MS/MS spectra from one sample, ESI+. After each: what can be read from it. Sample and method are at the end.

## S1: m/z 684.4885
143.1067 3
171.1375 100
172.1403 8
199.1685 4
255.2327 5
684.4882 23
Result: C34H70NO12+; most likely C34H66O12 as [M+NH4]+. No structure assigned. Observed at 365 s.
Chance of each structure for C34H66O12 [M+NH4]+: CCCCCCCC(=O)OCCOCCOCCOCCOCCOCCOCCOCCOCCOC(=O)CCCCCCC (0.46); CCCCC(CC)C(=O)OCCOCCOCCOCCOCCOCCOCCOCCOCCOC(=O)C(CC)CCCC (0.09); CCCCCCCC(=O)OCCOCCOCCOCCOCCOCCOCCOCCOCCOC(=O)C(CC)CCCC (0.04); none of these (0.41)
Annotated peaks: 171.1375: C10H19O2+; 684.4882: precursor

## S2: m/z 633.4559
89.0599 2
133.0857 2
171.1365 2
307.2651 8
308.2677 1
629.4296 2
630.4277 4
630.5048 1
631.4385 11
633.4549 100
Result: Best ion formula, uncertain: C34H65O10+. Observed at 377 s.

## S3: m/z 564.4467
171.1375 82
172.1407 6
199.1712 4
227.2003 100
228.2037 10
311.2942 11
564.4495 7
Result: [M+NH4]+ of C30H58O8; probably CCCCCCCCCCCC(=O)OCCOCCOCCOCCOCCOC(=O)CCCCCCC or a near isomer. Likely class: Glycerolipids. Observed at 452 s.
Chance of each structure for C30H58O8 [M+NH4]+: CCCCCCCCCCCC(=O)OCCOCCOCCOCCOCCOC(=O)CCCCCCC (0.72); CCCCCCCCCCCC(=O)OCCOCCOCCOCCOCCOC(=O)C(CC)CCCC (0.07); none of these (0.21)
Annotated peaks: 171.1375: C10H19O2+; 227.2003: C14H27O2+; 311.2942: C20H39O2+; 564.4495: precursor

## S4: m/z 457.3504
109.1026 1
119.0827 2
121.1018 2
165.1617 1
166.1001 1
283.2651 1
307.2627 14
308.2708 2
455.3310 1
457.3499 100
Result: No confident formula. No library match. Observed at 382 s.

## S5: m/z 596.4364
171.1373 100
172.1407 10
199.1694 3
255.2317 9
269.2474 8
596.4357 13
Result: [M+NH4]+ of C30H58O10; best candidate, uncertain: CCCCCCCC(=O)OCCOCCOCCOCCOCCOCCOCCOC(=O)CCCCCCC. Observed at 371 s.
Chance of each structure for C30H58O10 [M+NH4]+: CCCCCCCC(=O)OCCOCCOCCOCCOCCOCCOCCOC(=O)CCCCCCC (0.51); CCCCCCCCCC(=O)OCCOCCOCCOCCOCCOCCOCCOC(=O)CCCCC (0.22); CCCCCCCC(=O)OCCOCCOCCOCCOCCOCCOCCOC(=O)C(CC)CCCC (0.04); none of these (0.23)
Annotated peaks: 171.1373: C10H19O2+; 255.2317: C16H31O2+; 269.2474: C17H33O2+; 596.4357: precursor

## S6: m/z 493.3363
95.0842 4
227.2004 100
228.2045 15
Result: Best ion formula, uncertain: C25H49O9+. Observed at 343 s.
Annotated peaks: 95.0842: C7H11+; 227.2004: C14H27O2+

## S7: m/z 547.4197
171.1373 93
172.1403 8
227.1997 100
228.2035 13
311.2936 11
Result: Tentatively CCCCCCCCCCCC(=O)OCCOCCOCCOCCOCCOC(=O)CCCCCCC or a related isomer (C30H58O8, [M+H]+). Likely class: Glycerolipids. Observed at 453 s.
Chance of each structure for C30H58O8 [M+H]+: CCCCCCCCCCCC(=O)OCCOCCOCCOCCOCCOC(=O)CCCCCCC (0.70); CCCCCCCCCCCC(=O)OCCOCCOCCOCCOCCOC(=O)C(CC)CCCC (0.08); none of these (0.22)
Annotated peaks: 171.1373: C10H19O2+; 227.1997: C14H27O2+; 311.2936: C20H39O2+

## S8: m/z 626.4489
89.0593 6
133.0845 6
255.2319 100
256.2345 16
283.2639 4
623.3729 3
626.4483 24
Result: Best ion formula, uncertain: C31H64NO11+. Observed at 381 s.
Chance of each structure for C31H60O11 [M+NH4]+: CCCCCCCCCCCCCC(=O)OCCOCCOCCOCCOCCOCCOCCOCCC(=O)O (in silico) (0.09); CCCCCCCCCCCCCC(=O)OCCOCCOCCOCCOCCOCCOCCOCC(=O)OC (in silico) (0.03); none of these (0.88)
Annotated peaks: 89.0593: C4H9O2+; 133.0845: C6H13O3+; 255.2319: C16H31O2+; 626.4483: precursor

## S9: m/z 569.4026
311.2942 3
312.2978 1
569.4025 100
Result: Tentatively CCCCCCCCCCCC(=O)OCCOCCOCCOCCOCCOC(=O)CCCCCCC or a related isomer (C30H58O8, [M+Na]+). Likely class: Glycerolipids. Another ion of the same compound would help confirm this. Observed at 450 s.
Annotated peaks: 311.2942: C20H39O2+; 569.4025: precursor

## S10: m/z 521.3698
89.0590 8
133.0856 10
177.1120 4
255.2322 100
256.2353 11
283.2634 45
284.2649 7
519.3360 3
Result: Small ions: 133.0856 C6H13O3+, 89.0590 C4H9O2+. No confident formula. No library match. Observed at 386 s.

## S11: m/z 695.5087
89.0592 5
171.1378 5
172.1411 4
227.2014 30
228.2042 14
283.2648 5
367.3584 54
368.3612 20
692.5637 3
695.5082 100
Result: Small ions: 171.1378 C10H19O2+, 89.0592 C4H9O2+. No confident formula. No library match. Observed at 513 s.

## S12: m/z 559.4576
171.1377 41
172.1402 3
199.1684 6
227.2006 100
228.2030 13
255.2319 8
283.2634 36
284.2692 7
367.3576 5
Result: Best ion formula, uncertain: C32H63O7+. Observed at 518 s.
Chance of each structure for C32H62O7 [M+H]+: CCCCCCCCCCCC(=O)OCCOCCOCCOCCOC(=O)CCCCCCCCCCC (0.43); none of these (0.57)
Annotated peaks: 171.1377: C10H19O2+; 199.1684: C12H23O2+; 227.2006: C14H27O2+; 255.2319: C16H31O2+

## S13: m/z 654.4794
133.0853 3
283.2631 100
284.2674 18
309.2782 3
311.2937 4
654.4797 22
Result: Tentatively CCCCCCCCCCCCCCCC(=O)OCCOCCOCCOCCOCCOCCOCCOCC(=O)OC or a related isomer (C33H64O11, [M+NH4]+). Observed at 422 s.
Chance of each structure for C33H64O11 [M+NH4]+: CCCCCCCCCCCCCCCC(=O)OCCOCCOCCOCCOCCOCCOCCOCCC(=O)O (0.30); CCCCCCCCCCCCCCCC(=O)OCCOCCOCCOCCOCCOCCOCCOCC(=O)OC (0.30); none of these (0.40)
Annotated peaks: 283.2631: C18H35O2+; 311.2937: C20H39O2+; 654.4797: precursor

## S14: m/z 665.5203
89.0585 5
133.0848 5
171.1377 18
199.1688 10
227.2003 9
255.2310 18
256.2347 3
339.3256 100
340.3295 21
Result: Best ion formula, uncertain: C36H73O10+. Observed at 478 s.
Annotated peaks: 171.1377: C10H19O2+; 199.1688: C12H23O2+; 227.2003: C14H27O2+; 255.2310: C16H31O2+; 339.3256: C22H43O2+

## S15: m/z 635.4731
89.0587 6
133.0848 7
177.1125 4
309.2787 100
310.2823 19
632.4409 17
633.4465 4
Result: Tentatively CCCCCCCCC=CCCCCCCCC(=O)OCCOCCOCCOCCOCCOCCOCCOCCO or a related isomer (C34H66O10, [M+H]+). Likely class: Fatty Acyls. Observed at 407 s.
Chance of each structure for C34H66O10 [M+H]+: CCCCCCCCC=CCCCCCCCC(=O)OCCOCCOCCOCCOCCOCCOCCOCCO (0.38); none of these (0.62)
Annotated peaks: 309.2787: C20H37O2+

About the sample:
Species: Homo sapiens
Mass spectrometer: maXis
Study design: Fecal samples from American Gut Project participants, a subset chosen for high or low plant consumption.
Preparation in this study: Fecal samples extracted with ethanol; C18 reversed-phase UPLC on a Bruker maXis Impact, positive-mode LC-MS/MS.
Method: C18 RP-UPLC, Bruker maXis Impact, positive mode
Material: feces
Extract: ethanol
Project: AGP high/low plant consumption subset
Keywords: fecal, human
MassIVE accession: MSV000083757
